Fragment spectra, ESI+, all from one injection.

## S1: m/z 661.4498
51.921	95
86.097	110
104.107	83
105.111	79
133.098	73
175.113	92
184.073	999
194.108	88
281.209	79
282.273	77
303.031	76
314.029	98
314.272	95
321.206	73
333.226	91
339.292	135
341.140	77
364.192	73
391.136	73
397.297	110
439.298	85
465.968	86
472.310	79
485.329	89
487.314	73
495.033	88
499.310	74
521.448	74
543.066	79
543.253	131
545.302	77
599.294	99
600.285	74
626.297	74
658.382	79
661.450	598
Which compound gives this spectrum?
Low-mass fragments fit 104.107 C5H14NO+, 86.097 C5H12N+. No confident formula. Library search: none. RT = 7.2 min

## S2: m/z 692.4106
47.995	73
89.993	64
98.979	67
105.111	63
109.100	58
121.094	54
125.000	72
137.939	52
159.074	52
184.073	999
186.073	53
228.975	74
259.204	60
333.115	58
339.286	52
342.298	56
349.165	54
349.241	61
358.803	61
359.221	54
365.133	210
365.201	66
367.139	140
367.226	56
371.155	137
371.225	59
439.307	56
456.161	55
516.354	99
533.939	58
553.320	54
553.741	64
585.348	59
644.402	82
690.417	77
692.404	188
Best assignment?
Probably PC 26:3;O3, C34H62NO11P, as [M+H]+. This scan alone may not settle the call. Estimated probability 0.74. RT = 7.3 min.
Peaks: 109.100 C8H13+ | 125.000 C2H6O4P+ | 228.975 C4H6O9P+ | 342.298 C20H40NO3+ | 349.165 C19H25O6+ | 367.139 C18H23O8+ | 439.307 C25H43O6+ | 456.161 C17H31NO11P+ | 516.354 C27H50NO8+

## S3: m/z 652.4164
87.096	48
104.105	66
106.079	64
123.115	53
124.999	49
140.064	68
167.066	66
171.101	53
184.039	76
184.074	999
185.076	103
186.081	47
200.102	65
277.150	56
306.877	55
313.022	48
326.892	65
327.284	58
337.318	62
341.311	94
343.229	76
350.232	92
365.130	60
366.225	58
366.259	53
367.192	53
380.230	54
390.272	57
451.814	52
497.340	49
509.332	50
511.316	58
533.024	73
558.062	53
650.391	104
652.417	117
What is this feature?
A weak lead: PC 24:1;O2, C32H63NO10P, [M]+. Estimated probability 0.57. RT = 7.3 min.
Peaks: 124.999 C2H6O4P+ | 171.101 C9H15O3+ | 184.039 C11H6NO2+ | 350.232 C20H32NO4+ | 652.417 C32H63NO10P+ (precursor)

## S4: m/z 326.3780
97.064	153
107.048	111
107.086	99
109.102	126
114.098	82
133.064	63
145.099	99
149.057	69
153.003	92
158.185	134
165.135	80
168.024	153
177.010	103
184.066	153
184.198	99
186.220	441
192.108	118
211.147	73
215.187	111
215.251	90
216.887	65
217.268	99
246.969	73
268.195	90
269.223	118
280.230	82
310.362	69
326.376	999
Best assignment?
Best ion formula, uncertain: C22H48N+. RT = 7.9 min

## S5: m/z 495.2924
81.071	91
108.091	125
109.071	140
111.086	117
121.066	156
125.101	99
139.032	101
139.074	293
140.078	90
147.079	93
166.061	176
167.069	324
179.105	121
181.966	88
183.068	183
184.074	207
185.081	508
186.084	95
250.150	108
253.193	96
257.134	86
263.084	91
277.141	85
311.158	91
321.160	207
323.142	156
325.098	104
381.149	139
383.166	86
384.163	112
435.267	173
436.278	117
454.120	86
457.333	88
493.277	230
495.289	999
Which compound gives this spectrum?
Low-mass fragments fit 121.066 C8H9O+, 81.071 C6H9+. No confident formula. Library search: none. RT = 8.5 min

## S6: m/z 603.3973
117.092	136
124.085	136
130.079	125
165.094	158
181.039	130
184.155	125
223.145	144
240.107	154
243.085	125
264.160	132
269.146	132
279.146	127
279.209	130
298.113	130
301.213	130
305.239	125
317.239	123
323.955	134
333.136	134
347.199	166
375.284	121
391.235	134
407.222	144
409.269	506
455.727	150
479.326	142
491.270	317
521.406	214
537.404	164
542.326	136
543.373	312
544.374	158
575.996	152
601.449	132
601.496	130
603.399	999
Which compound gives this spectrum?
Low-mass fragments fit 117.092 C6H13O2+. No confident formula. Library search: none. RT = 8.9 min

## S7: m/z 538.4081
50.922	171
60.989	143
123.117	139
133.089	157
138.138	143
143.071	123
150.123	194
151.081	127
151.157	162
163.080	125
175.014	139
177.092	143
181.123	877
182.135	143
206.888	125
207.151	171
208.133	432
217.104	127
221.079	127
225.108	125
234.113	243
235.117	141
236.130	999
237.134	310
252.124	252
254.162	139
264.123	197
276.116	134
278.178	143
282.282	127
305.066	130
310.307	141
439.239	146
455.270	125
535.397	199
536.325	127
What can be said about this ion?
Best ion formula, uncertain: C31H56NO6+. This scan alone may not settle the call. RT = 9.7 min

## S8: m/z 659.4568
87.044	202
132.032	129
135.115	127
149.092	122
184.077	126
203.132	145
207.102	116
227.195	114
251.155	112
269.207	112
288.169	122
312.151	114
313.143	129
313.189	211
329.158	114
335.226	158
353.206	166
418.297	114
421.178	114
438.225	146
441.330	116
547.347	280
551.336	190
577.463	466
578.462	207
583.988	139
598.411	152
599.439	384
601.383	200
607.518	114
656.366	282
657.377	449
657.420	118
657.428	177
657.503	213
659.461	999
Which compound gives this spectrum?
Precursor loses C2H4O2 to 599.439. Low-mass fragments fit 149.092 C5H13N2O3+, 87.044 C4H7O2+. No confident formula. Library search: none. RT = 9.7 min

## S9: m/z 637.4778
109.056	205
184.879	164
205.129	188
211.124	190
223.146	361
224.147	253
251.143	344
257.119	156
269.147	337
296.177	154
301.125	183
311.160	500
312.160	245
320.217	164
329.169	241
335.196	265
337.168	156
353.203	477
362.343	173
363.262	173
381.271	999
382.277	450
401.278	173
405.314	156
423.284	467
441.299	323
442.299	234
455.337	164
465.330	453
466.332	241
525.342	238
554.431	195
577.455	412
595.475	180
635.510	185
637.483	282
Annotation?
Precursor loses C2H4O2 to 577.455. No confident formula. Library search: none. RT = 10.1 min

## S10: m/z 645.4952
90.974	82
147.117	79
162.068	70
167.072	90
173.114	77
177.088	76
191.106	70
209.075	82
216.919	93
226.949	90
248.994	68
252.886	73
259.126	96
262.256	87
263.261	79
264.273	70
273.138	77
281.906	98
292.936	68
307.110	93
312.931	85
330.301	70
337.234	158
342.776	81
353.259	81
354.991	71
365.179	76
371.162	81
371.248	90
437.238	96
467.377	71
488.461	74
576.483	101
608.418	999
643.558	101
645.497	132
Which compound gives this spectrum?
Best ion formula, uncertain: C35H70N2O6P+. Much of the strong signal is not assigned to this ion. RT = 12.0 min

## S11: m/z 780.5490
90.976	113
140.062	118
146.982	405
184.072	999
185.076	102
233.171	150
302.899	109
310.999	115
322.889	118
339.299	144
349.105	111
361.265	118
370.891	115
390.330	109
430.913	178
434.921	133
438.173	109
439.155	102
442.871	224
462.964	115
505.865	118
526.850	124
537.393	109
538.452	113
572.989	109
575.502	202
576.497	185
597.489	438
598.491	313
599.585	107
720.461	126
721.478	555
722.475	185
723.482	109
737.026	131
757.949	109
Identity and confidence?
Best ion formula, uncertain: C42H80NNaO8P+. Estimated probability 0.90. RT = 13.2 min.
Peaks: 146.982 C2H5NaO4P+ | 537.393 C28H58O7P+ | 598.491 C33H70NNaO4P+ | 721.478 C39H71NaO8P+ (C3H9N lost) | 722.475 C38H70NNaO8P+ (C4H10 lost)

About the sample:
Organism or sample type: Mus musculus
MS platform: maXis
Sex: female
Genotype: specific pathogen free
Health: healthy
Method: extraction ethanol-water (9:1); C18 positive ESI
Extract: ethanol-water (9:1)
Data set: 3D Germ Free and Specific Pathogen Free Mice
Tags: mouse
